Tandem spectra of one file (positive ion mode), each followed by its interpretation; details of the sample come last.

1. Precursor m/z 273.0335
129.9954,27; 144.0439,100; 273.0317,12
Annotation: Tentatively Indolokine A5, O=C(O)c1csc(C(=O)c2c[nH]c3ccccc23)n1 or a related isomer (C13H8N2O3S, [M+H]+). Likely class: Indoles and derivatives. RT = 2556 s.
Chance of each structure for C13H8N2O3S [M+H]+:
Indolokine A5, O=C(O)c1csc(C(=O)c2c[nH]c3ccccc23)n1 0.28
not listed 0.72
Peak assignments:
273.0317 C13H9N2O3S+ precursor
144.0439 C9H6NO+
129.9954 C4H4NO2S+

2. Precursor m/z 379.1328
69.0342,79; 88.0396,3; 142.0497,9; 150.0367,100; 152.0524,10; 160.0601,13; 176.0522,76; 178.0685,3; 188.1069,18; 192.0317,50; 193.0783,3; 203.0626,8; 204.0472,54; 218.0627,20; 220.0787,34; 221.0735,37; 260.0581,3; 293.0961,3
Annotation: Best ion formula, uncertain: C18H23N2O5S+. RT = 2562 s.
Peak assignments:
221.0735 C11H13N2OS+
220.0787 C12H14NOS+
218.0627 C12H12NOS+
204.0472 C11H10NOS+
203.0626 C11H11N2S+
192.0317 C6H10NO4S+
188.1069 C12H14NO+
176.0522 C10H10NS+
160.0601 C6H10NO4+
152.0524 C8H10NS+
150.0367 C8H8NS+
142.0497 C6H8NO3+
69.0342 C4H5O+

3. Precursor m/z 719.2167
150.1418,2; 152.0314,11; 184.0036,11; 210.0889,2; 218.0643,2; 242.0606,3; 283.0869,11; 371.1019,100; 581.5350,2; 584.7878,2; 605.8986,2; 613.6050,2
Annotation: Best ion formula, uncertain: C34H40N4NaO8S2+. RT = 2573 s

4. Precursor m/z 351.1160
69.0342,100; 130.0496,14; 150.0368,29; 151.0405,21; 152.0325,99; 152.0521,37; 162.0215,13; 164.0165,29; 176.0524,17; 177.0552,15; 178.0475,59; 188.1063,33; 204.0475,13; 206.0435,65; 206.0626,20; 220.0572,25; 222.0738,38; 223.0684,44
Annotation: Precursor loses C5H7NO3 to 222.0738. Low-mass fragments fit 130.0496 C5H8NO3+, 69.0342 C4H5O+. RT = 2575 s

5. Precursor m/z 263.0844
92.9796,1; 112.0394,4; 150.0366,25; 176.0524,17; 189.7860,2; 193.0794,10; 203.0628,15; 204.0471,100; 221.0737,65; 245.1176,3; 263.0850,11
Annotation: Best ion formula, uncertain: C13H15N2O2S+. RT = 2578 s.
Peak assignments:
263.0850 C13H15N2O2S+ precursor
221.0737 C11H13N2OS+ (C2H2O lost)
204.0471 C11H10NOS+ (C2H5NO lost)
203.0628 C11H11N2S+ (C2H4O2 lost)
193.0794 C10H13N2S+ (C3H2O2 lost)
176.0524 C10H10NS+ (C3H5NO2 lost)
150.0366 C8H8NS+

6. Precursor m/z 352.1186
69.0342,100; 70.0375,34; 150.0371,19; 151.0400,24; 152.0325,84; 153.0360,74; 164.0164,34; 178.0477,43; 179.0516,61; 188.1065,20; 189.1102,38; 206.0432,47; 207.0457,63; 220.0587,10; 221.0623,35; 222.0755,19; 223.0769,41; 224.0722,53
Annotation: Precursor loses C5H7NO3 to 223.0769. Low-mass fragments fit 69.0342 C4H5O+. RT = 2589 s

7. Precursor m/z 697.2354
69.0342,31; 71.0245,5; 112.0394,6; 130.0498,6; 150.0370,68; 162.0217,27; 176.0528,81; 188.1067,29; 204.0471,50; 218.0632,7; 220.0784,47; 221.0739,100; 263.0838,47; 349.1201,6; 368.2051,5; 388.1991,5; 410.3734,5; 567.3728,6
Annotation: Best ion formula, uncertain: C34H41N4O8S2+. Another ion of the same compound would help confirm this. RT = 2590 s.
Peak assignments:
221.0739 C11H13N2OS+
220.0784 C12H14NOS+
218.0632 C12H12NOS+
188.1067 C12H14NO+
176.0528 C10H10NS+
162.0217 C5H8NO3S+
150.0370 C8H8NS+
130.0498 C5H8NO3+
112.0394 C5H6NO2+
71.0245 C2H3N2O+
69.0342 C4H5O+

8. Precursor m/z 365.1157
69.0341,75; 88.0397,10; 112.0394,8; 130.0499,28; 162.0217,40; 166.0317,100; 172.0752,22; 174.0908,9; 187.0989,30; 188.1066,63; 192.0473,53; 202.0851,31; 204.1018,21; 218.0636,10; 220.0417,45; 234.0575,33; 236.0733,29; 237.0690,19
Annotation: Best ion formula, uncertain: C17H21N2O5S+. Likely class: Carboxylic acids and derivatives. RT = 2592 s.
Peak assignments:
237.0690 C11H13N2O2S+
236.0733 C12H14NO2S+
234.0575 C12H12NO2S+
220.0417 C11H10NO2S+
218.0636 C12H12NOS+
204.1018 C12H14NO2+
202.0851 C12H12NO2+
192.0473 C10H10NOS+
188.1066 C12H14NO+
187.0989 C12H13NO+•
174.0908 C11H12NO+
172.0752 C11H10NO+
166.0317 C8H8NOS+
162.0217 C5H8NO3S+
130.0499 C5H8NO3+
112.0394 C5H6NO2+
88.0397 C3H6NO2+
69.0341 C4H5O+

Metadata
Organism or sample type: Streptomyces coelicolor
Mass spectrometer: Diones UltiMate 3000
Study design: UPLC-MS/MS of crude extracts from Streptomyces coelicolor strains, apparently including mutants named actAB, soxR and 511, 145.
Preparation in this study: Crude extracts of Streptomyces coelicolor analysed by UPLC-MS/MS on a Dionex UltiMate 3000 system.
Study: Streptomyces data August 2019
MassIVE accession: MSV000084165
